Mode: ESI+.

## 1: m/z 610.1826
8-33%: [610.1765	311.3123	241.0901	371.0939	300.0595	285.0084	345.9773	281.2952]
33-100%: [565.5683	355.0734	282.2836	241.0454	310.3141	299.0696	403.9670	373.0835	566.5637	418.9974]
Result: Unassigned. Eluted at 9.7 min.

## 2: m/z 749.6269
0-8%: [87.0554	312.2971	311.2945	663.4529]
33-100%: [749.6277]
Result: The ion is C44H86NaO7+. Another ion of the same compound would help confirm this. Eluted at 9.8 min.

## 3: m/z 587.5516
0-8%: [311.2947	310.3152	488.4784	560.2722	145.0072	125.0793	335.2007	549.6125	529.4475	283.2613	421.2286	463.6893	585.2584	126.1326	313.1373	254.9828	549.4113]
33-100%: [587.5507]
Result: The ion is C36H72N2NaO2+. Another ion of the same compound would help confirm this. Eluted at 9.5 min.

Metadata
MS platform: maXis
Run details: run type: blank
Study: AMG 500 09202016
Keywords: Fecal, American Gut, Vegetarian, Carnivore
